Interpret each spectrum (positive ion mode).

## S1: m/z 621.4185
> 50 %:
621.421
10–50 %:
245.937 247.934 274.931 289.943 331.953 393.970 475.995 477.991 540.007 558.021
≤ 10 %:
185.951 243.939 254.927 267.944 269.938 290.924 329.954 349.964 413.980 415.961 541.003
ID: Composition C30H62NaO11+; not identified further. This ion alone may not settle the call. Much of the strong signal is not assigned to this ion. Elutes at 4.9 min.

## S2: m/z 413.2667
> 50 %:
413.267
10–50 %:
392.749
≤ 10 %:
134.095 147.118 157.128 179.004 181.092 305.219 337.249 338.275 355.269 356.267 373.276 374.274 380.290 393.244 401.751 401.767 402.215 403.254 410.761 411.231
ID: Composition C24H38NaO4+; not identified further. This ion alone may not settle the call. Elutes at 4.9 min.

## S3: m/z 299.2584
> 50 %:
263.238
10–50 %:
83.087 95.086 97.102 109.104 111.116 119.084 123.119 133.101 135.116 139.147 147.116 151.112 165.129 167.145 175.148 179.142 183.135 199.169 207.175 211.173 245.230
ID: Composition C18H35O3+; not identified further. This scan alone may not settle the call. Elutes at 4.9 min.
Fragment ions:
  83.087 = C6H11+
  95.086 = C7H11+
  97.102 = C7H13+
  111.116 = C8H15+ (loss of C10H20O3)
  133.101 = C10H13+ (loss of C8H22O3)
  135.116 = C10H15+ (loss of C8H20O3)
  147.116 = C11H15+ (loss of C7H20O3)
  151.112 = C10H15O+ (loss of C8H20O2)
  199.169 = C12H23O2+ (loss of C6H12O)
  263.238 = C18H31O+ (loss of 2 H2O)

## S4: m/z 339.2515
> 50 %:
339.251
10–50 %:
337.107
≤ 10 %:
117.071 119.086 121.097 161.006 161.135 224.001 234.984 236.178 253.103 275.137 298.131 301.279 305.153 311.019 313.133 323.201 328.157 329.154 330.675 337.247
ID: Ion formula probably C18H36NaO4+. This scan alone may not settle the call. Elutes at 4.9 min.

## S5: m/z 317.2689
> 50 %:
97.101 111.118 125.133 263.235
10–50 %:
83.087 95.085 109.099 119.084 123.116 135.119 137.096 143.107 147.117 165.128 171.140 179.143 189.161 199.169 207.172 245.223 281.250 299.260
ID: C18H37O4+; most likely C18H36O4 as [M+H]+. No structure assigned. Class: Fatty Acyls. Elutes at 4.9 min.
Fragment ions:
  83.087 = C6H11+
  95.085 = C7H11+
  97.101 = C7H13+
  111.118 = C8H15+
  123.116 = C9H15+ (loss of C9H22O4)
  125.133 = C9H17+ (loss of C9H20O4)
  137.096 = C9H13O+ (loss of C9H24O3)
  143.107 = C8H15O2+ (loss of C10H22O2)
  147.117 = C11H15+ (loss of C7H22O4)
  165.128 = C11H17O+ (loss of C7H20O3)
  199.169 = C12H23O2+ (loss of C6H14O2)
  281.250 = C18H33O2+ (loss of 2 H2O)
  299.260 = C18H35O3+ (loss of H2O)

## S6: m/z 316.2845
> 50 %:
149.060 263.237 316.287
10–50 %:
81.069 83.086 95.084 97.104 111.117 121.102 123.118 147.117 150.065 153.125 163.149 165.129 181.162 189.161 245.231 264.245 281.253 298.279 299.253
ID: Composition C18H38NO3+; not identified further. Elutes at 4.9 min.

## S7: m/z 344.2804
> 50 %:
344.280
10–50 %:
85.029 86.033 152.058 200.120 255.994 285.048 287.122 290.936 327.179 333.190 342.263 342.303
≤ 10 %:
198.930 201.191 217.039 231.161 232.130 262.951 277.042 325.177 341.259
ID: Composition C19H38NO4+; not identified further. This scan alone may not settle the call. Elutes at 5.0 min.

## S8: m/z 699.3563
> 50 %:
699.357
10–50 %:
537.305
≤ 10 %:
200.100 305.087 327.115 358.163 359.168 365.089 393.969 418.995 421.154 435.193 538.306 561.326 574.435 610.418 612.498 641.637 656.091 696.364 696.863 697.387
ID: Ion formula probably C33H56NaO14+. Elutes at 5.1 min.

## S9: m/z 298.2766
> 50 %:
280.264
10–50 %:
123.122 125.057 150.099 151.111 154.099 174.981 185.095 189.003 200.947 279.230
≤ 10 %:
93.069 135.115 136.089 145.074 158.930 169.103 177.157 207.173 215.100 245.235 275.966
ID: Composition C18H36NO2+; not identified further. This scan alone may not settle the call. Elutes at 5.1 min.

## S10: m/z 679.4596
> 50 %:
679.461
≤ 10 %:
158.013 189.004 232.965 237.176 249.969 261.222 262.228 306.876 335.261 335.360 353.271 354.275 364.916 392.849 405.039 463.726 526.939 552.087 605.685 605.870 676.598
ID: Ion formula probably C33H68NaO12+. This ion alone may not settle the call. Elutes at 5.1 min.

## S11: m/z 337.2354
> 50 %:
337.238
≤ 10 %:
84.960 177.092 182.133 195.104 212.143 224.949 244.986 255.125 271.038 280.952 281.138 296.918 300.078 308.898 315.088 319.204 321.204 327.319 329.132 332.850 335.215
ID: Ion formula probably C20H33O4+. This scan alone may not settle the call. Elutes at 5.1 min.

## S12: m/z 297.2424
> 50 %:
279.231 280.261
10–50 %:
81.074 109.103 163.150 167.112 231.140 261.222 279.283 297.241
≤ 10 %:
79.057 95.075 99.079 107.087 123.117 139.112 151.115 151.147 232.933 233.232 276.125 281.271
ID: Composition C18H33O3+; not identified further. Elutes at 5.2 min.

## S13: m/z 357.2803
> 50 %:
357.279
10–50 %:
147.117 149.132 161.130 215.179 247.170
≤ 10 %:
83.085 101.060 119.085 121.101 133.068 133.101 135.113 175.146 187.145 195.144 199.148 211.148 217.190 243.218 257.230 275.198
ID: Composition C24H37O2+; not identified further. Elutes at 5.2 min.

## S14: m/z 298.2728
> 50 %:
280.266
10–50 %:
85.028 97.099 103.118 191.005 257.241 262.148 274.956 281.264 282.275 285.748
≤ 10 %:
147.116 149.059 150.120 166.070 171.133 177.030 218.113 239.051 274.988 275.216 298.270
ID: Ion formula probably C18H36NO2+. Much of the strong signal is not assigned to this ion. Elutes at 5.3 min.

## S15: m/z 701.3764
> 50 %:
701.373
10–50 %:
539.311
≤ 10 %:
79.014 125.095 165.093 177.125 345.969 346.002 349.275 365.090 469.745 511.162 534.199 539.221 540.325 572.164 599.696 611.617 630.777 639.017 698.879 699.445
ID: Ion formula probably C33H58NaO14+. This scan alone may not settle the call. Elutes at 5.4 min.

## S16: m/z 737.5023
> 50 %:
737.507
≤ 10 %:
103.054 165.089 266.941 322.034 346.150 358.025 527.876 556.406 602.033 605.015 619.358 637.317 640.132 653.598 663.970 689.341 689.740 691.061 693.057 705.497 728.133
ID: Ion formula probably C36H74NaO13+. This ion alone may not settle the call. Elutes at 5.4 min.

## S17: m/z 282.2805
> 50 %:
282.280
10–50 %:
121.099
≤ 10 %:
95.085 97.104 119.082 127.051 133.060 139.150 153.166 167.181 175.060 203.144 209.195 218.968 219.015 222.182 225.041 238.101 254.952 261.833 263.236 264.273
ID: Ion formula probably C18H36NO+. Elutes at 5.4 min.

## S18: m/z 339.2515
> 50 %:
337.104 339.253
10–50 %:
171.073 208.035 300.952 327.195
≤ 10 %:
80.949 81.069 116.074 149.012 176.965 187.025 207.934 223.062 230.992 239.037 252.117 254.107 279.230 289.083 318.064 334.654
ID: Ion formula probably C18H36NaO4+. This scan alone may not settle the call. Much of the strong signal is not assigned to this ion. Elutes at 5.5 min.

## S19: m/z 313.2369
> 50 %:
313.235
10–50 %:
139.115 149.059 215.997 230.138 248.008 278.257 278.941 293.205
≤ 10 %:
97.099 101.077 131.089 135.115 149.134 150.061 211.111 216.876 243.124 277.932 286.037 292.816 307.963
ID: Ion formula probably C18H33O4+. Elutes at 5.5 min.

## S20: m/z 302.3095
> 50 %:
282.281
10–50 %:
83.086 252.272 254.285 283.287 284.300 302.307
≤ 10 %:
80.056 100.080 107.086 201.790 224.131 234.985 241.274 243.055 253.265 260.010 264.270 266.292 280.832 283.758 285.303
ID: Losses from the precursor: H2O to 284.300. Low-mass fragments fit 83.086 C6H11+. Elutes at 5.6 min.

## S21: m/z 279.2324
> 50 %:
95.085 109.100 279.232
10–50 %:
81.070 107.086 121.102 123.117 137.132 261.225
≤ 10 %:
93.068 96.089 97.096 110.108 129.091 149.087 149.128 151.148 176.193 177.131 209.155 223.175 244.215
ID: Composition C18H31O2+; not identified further. Class: Fatty Acyls. Elutes at 5.6 min.
Fragment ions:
  81.070 = C6H9+ (loss of C12H22O2)
  95.085 = C7H11+ (loss of C11H20O2)
  107.086 = C8H11+ (loss of C10H20O2)
  121.102 = C9H13+ (loss of C9H18O2)
  123.117 = C9H15+ (loss of C9H16O2)
  129.091 = C7H13O2+ (loss of C11H18)
  137.132 = C10H17+ (loss of C8H14O2)
  151.148 = C11H19+ (loss of C7H12O2)
  209.155 = C13H21O2+ (loss of C5H10)
  279.232 = C18H31O2+ (precursor)

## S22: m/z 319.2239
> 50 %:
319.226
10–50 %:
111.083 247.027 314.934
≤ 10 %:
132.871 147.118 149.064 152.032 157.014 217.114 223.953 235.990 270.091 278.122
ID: Ion formula probably C18H32NaO3+. This scan alone may not settle the call. Elutes at 5.7 min.

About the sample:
Species: Homo sapiens
Mass spectrometer: impact
Method: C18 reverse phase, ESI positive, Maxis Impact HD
Clinical group: healthy
Extract: ethanol-water (9:1)
Time: day 12
Material: feces
Study: Malawi Legume Study
